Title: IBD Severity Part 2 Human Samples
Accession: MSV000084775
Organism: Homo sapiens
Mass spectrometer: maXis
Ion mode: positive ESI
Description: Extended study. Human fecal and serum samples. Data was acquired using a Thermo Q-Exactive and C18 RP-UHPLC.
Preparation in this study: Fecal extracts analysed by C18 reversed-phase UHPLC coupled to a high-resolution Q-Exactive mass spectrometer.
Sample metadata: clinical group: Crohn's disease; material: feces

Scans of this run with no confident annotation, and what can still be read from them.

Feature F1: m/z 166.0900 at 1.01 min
77.0395 23 C6H5+ (loss of C3H7NO2)
79.0558 8
84.9606 7
91.0547 21 C7H7+ (loss of C2H5NO2)
93.0704 7 C7H9+ (loss of C2H3NO2)
95.0497 7 C6H7O+ (loss of C3H5NO)
102.0473 6
103.0553 100 C8H7+ (loss of CH5NO2)
104.0587 10
105.0458 9
118.0664 5 C8H8N+ (loss of CH4O2)
119.0737 6
120.0819 39 C8H10N+ (loss of CH2O2)
Annotation: [M+H]+ of C9H11NO2; a weak lead is Phenylalanine, NC(Cc1ccccc1)C(=O)O or something close to it. (p = 0.54).
Candidates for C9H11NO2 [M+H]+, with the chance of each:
Phenylalanine, NC(Cc1ccccc1)C(=O)O: 0.36
not listed: 0.64

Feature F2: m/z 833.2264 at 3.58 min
127.0396 5 C6H7O3+
207.0664 100 C11H11O4+
208.0696 14
303.0505 35
304.0567 5
351.1098 29 C10H23O13+
352.1109 4
369.1188 65 C17H21O9+
370.1201 13
Annotation: [M+H]+ of C38H40O21; a weak lead is Quercetin 3-(6'''-sinapylglucosyl)(1->2)-galactoside, COc1cc(C=CC(=O)OCC2OC(OC3C(Oc4c(-c5ccc(O)c(O)c5)oc5cc(O)cc(O)c5c4=O)OC(CO)C(O)C3O)C(O)C(O)C2O)cc(OC)c1O or something close to it. (p = 0.53).
Candidates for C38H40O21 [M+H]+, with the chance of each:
Quercetin 3-(6'''-sinapylglucosyl)(1->2)-galactoside, COc1cc(C=CC(=O)OCC2OC(OC3C(Oc4c(-c5ccc(O)c(O)c5)oc5cc(O)cc(O)c5c4=O)OC(CO)C(O)C3O)C(O)C(O)C2O)cc(OC)c1O: 0.22
COc1cc(C=CC(=O)OC2C(OC3C(Oc4c(-c5ccc(O)c(O)c5)oc5cc(O)cc(O)c5c4=O)OC(CO)C(O)C3O)OC(CO)C(O)C2O)cc(OC)c1O (in silico): 0.04
COc1cc(C=CC(=O)OCC2OC(Oc3c(-c4ccc(O)c(O)c4)oc4cc(O)cc(O)c4c3=O)C(OC3OC(CO)C(O)C(O)C3O)C(O)C2O)cc(OC)c1O (in silico): 0.04
not listed: 0.70

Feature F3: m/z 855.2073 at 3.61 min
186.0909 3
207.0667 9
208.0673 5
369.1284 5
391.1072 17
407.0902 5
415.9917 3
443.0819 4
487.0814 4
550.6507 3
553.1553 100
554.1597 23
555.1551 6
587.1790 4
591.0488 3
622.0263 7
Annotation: Composition C38H40NaO21+; not identified further.

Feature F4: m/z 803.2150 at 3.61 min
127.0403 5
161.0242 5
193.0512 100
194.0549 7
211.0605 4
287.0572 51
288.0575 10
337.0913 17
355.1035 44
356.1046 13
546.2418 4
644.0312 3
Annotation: C37H39O20+; most likely C37H38O20 as [M+H]+. No structure assigned.

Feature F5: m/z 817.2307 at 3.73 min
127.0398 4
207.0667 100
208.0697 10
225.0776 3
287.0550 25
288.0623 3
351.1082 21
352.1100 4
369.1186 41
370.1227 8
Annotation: Composition C38H41O20+; not identified further. This scan alone may not settle the call.

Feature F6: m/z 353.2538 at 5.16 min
95.0866 14 C7H11+
119.0871 15
143.0871 100
144.0905 13
145.1025 63
155.0875 27
157.1018 54 C12H13+
169.1017 41 C13H13+
170.1093 39
171.1191 35
182.1112 16
183.1179 45 C14H15+
184.1246 20
185.1338 55
193.1017 13 C15H13+
195.1181 17
196.1270 29
197.1318 37 C15H17+
199.1487 35 C15H19+
209.1345 52
210.1398 21
211.1479 14 C16H19+
223.1480 17 C17H19+
225.1641 44 C17H21+
227.1450 29
235.1505 44
236.1518 14
237.1650 14 C18H21+
245.1544 25 C16H21O2+
253.1591 27 C18H21O+
271.1702 19 C18H23O2+ (loss of C6H10)
283.1703 14 C19H23O2+ (loss of C5H10)
285.1821 18 C19H25O2+ (loss of C5H8)
297.1855 30 C20H25O2+ (loss of C4H8)
317.2246 18 C24H29+ (loss of 2 H2O)
335.2359 17 C24H31O+ (loss of H2O)
Annotation: Best ion formula, uncertain: C24H33O2+. (p = 0.79)

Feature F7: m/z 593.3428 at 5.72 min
124.0766 7 C7H10NO+
180.1031 100 C10H14NO2+
181.1057 12
303.1714 68
304.1755 12
343.1659 12
344.1742 9 C22H22N3O+
468.2484 11
Annotation: Best ion formula, uncertain: C33H45N4O6+. This scan alone may not settle the call. (p = 0.74).
Candidates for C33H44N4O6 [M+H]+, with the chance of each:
Urobilinogen, CCC1=C(C)C(Cc2[nH]c(Cc3[nH]c(CC4NC(=O)C(C)=C4CC)c(C)c3CCC(=O)O)c(CCC(=O)O)c2C)NC1=O: 0.39
CCC1=C(C)C(Cc2[nH]c(Cc3[nH]c(CC4NC(=O)C(CC)=C4C)c(C)c3CCC(=O)O)c(CCC(=O)O)c2C)NC1=O: 0.04
not listed: 0.57

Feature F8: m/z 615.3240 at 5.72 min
124.0750 4
146.0488 3
154.9313 3
190.0808 5
202.0853 29 C12H12NO2+
203.0886 9
313.1535 100
314.1588 24
325.1530 54
326.1549 6
331.1564 3
367.1610 3
368.1692 4
446.2362 5
490.2286 18
Annotation: Likely Urobilinogen, CCC1=C(C)C(Cc2[nH]c(Cc3[nH]c(CC4NC(=O)C(C)=C4CC)c(C)c3CCC(=O)O)c(CCC(=O)O)c2C)NC1=O (C33H44N4O6, [M+Na]+). Likely class: Tetrapyrroles and derivatives. (p = 0.70).
Candidates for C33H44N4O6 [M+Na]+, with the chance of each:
Urobilinogen, CCC1=C(C)C(Cc2[nH]c(Cc3[nH]c(CC4NC(=O)C(C)=C4CC)c(C)c3CCC(=O)O)c(CCC(=O)O)c2C)NC1=O: 0.70
CCC1=C(C)C(Cc2[nH]c(Cc3[nH]c(CC4NC(=O)C(CC)=C4C)c(C)c3CCC(=O)O)c(CCC(=O)O)c2C)NC1=O: 0.08
not listed: 0.22

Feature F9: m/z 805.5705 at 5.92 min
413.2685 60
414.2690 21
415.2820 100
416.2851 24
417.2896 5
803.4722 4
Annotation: Best ion formula, uncertain: C48H78NaO8+. This ion alone may not settle the call. (p = 0.63)

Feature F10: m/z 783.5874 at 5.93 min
337.2594 7 C17H37O6+
339.2675 15 C24H35O+
340.2750 5
355.2626 46 C24H35O2+
356.2675 10
357.2800 100 C24H37O2+
358.2831 28
373.2747 48 C24H37O3+
374.2785 22
375.2862 9 C24H39O3+
391.2836 17 C24H39O4+
392.2879 5
Annotation: Best ion formula, uncertain: C48H79O8+. (p = 0.59).
Candidates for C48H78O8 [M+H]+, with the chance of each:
CC(CCC(=O)OC1CCC2(C)C(C1)CC(O)C1C2CC(O)C2(C)C(C(C)CCC(=O)O)CCC12)C1CCC2C3CCC4CC(O)CCC4(C)C3CC(O)C12C: 0.29
CC(CCC(=O)O)C1CCC2C3C(O)CC4CC(OC(=O)CCC(C)C5CCC6C7C(O)CC8CC(O)CCC8(C)C7CC(O)C56C)CCC4(C)C3CCC12C: 0.14
CC(CCC(=O)OC1CCC2(C)C(C1)CC(O)C1C2CC(O)C2(C)C(C(C)CCC(=O)O)CCC12)C1CCC2C3C(O)CC4CC(O)CCC4(C)C3CCC12C: 0.04
not listed: 0.53

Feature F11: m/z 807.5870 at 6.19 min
357.2805 13 C24H37O2+
358.2817 5
415.2829 100
416.2868 27
417.2887 5
433.2934 24
434.2950 4
Annotation: Best ion formula, uncertain: C48H80NaO8+. This scan alone may not settle the call. (p = 0.86).
Candidates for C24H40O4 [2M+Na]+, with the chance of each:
Deoxycholic acid, CC(CCC(=O)O)C1CCC2C3CCC4CC(O)CCC4(C)C3CC(O)C12C: 0.30
ChenoDeoxyCholic acid, CC(CCC(=O)O)C1CCC2C3C(O)CC4CC(O)CCC4(C)C3CCC12C: 0.09
not listed: 0.61

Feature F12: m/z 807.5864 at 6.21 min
357.2805 13 C24H37O2+
358.2838 4
415.2831 100
416.2875 26
417.2871 5
433.2924 27
434.2995 8
449.2577 3
Annotation: Best ion formula, uncertain: C48H80NaO8+. This scan alone may not settle the call. (p = 0.87).
Candidates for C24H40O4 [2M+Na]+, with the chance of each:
Deoxycholic acid, CC(CCC(=O)O)C1CCC2C3CCC4CC(O)CCC4(C)C3CC(O)C12C: 0.30
ChenoDeoxyCholic acid, CC(CCC(=O)O)C1CCC2C3C(O)CC4CC(O)CCC4(C)C3CCC12C: 0.09
not listed: 0.61

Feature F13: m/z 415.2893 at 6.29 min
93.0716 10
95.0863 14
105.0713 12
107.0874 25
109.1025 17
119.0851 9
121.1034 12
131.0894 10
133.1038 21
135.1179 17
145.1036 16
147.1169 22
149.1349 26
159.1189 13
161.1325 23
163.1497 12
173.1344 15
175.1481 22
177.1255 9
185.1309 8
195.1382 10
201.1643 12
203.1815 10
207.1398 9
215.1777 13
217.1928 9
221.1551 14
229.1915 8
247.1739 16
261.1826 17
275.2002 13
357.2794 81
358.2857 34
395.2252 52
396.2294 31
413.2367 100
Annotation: Composition C26H39O4+; not identified further. Possibly formed in the source.

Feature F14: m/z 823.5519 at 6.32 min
357.2816 24
415.2840 20
427.1908 21
431.2502 72 C24H40KO4+
432.2530 13
434.2528 12
435.7668 11
437.2610 40
447.2395 15
449.2560 92
450.2563 30
467.2716 53
468.2764 14
554.2263 15
591.4077 12 C37H60KO3+
600.8770 11
601.8744 16
609.3822 14 C36H58KO5+
609.8883 22
627.3931 100
627.9018 63
628.4125 28
629.9091 18
757.2458 11
821.5283 13
Annotation: Best ion formula, uncertain: C48H80KO8+. This ion alone may not settle the call. (p = 0.66)

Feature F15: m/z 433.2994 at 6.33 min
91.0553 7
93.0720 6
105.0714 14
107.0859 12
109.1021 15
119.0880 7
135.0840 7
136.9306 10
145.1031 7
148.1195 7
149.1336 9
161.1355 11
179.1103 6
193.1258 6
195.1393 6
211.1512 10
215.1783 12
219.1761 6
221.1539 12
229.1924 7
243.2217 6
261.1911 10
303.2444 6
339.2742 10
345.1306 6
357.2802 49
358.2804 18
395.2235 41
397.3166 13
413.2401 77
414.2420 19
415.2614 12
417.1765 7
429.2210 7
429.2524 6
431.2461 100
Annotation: Best ion formula, uncertain: C26H41O5+. Some main peaks are unassigned, so the spectrum may be mixed.

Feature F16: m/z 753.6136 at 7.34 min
121.1043 5
135.1193 8
149.1329 11 C11H17+
177.1679 5
178.1663 4
191.1849 4
195.1371 7 C12H19O2+
203.1782 6 C15H23+
205.2012 4
209.1540 14 C13H21O2+
231.2111 4
237.1862 6 C15H25O2+
245.1921 4
249.1877 13
250.1908 6
263.2027 11
323.2758 17
341.2841 23 C24H37O+
342.2896 10
359.2435 4 C19H35O6+
359.2968 100 C24H39O2+
360.3013 24
361.3055 7
489.2696 4
620.2186 6
751.3490 3
Annotation: Composition C48H81O6+; not identified further. This scan alone may not settle the call. (p = 0.98)
